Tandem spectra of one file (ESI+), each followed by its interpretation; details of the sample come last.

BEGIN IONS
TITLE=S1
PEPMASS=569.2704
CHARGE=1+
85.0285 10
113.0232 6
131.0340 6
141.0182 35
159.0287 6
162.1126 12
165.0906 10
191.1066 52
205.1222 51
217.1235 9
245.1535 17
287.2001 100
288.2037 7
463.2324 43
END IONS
Candidate ion formulas, none certain: C27H41N2O11+, score 0.75. If C27H41N2O11+: peaks explained: 463.2324 C25H35O8+, 287.2001 C19H27O2+, 245.1535 C16H21O2+, 205.1222 C13H17O2+, 191.1066 C12H15O2+, 165.0906 C10H13O2+, 162.1126 C7H16NO3+, 159.0287 C6H7O5+, 141.0182 C6H5O4+, 131.0340 C5H7O4+, 113.0232 C5H5O3+, 85.0285 C4H5O2+. Retention time: 311 s.

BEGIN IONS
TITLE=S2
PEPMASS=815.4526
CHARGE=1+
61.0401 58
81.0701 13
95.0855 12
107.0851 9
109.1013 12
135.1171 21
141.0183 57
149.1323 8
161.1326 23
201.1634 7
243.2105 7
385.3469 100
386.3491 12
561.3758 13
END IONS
Fragments with one fitting formula: 161.1326 C12H17+, 149.1323 C11H17+, 141.0183 C6H5O4+, 135.1171 C10H15+, 109.1013 C8H13+, 107.0851 C8H11+, 95.0855 C7H11+, 81.0701 C6H9+. Retention time: 308 s.

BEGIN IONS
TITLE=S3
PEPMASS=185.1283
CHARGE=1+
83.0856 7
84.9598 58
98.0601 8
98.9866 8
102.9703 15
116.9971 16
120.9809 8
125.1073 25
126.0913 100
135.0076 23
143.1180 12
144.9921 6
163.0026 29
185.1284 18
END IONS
C9H17N2O2+; most likely C9H16N2O2 as [M+H]+. No structure assigned. Retention time: 311 s.

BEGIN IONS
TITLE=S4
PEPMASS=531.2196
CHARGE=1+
81.0700 2
95.0855 2
114.0660 2
162.1124 5
199.0214 5 C6H8NaO6+
281.1054 2
309.1820 43 C19H26NaO2+
310.1846 3
355.1880 85 C20H28NaO4+
356.1921 8
485.2134 6 C25H34NaO8+ (CH2O2 lost)
531.2201 100 precursor
END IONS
C26H36NaO10+; most likely C26H36O10 as [M+Na]+. No structure assigned. Retention time: 310 s.

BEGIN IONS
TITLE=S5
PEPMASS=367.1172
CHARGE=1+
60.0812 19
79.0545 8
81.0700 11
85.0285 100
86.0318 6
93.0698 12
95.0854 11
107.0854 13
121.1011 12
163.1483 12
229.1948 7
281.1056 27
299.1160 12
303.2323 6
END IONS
Candidate ion formulas, none certain: C13H23N2O8S+, score 0.29. Fragments with one fitting formula: 163.1483 C12H19+, 121.1011 C9H13+, 107.0854 C8H11+, 95.0854 C7H11+, 93.0698 C7H9+, 85.0285 C4H5O2+, 81.0700 C6H9+, 79.0545 C6H7+, 60.0812 C3H10N+. Possible markers: 85.0285 (the acylcarnitine marker). Retention time: 312 s.

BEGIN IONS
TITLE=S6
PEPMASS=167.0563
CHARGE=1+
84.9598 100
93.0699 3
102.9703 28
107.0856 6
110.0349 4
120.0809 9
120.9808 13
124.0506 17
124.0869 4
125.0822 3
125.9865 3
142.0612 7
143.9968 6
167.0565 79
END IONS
Ion formula probably C6H7N4O2+. Much of the strong signal is not assigned to this ion. Retention time: 308 s.

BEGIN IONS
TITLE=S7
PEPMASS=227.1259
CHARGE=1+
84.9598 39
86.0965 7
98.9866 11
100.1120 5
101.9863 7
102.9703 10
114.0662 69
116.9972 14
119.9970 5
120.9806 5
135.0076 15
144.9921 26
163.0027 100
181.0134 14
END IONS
The ion at 114.0662 would be the monomer if this is a proton-bound dimer. Fragments with one fitting formula: 114.0662 C4H8N3O+, 86.0965 C5H12N+. Retention time: 310 s.

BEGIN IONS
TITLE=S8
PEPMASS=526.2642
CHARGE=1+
85.0284 11 C4H5O2+
113.0233 7 C5H5O3+
131.0338 6 C5H7O4+
141.0182 44 C6H5O4+
159.0288 8 C6H7O5+
163.0753 6 C10H11O2+
165.0911 8 C10H13O2+
191.1066 52 C12H15O2+
205.1223 53 C13H17O2+
217.1223 11 C14H17O2+
245.1534 24 C16H21O2+
287.2000 100 C19H27O2+
288.2034 9
463.2324 43 C25H35O8+ (CH5NO2 lost)
END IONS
C26H40NO10+; most likely C26H36O10 as [M+NH4]+. No structure assigned. Likely class: Prenol lipids. Retention time: 310 s.

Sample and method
Species: Homo sapiens
Acquired on: Q Exactive
Preparation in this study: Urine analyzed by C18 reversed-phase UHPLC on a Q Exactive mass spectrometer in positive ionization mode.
Material: urine
Method: C18 RP-UHPLC positive mode, Q Exactive
Clinical group: type 1 diabetes
Data set: SEED Grants - - Urine
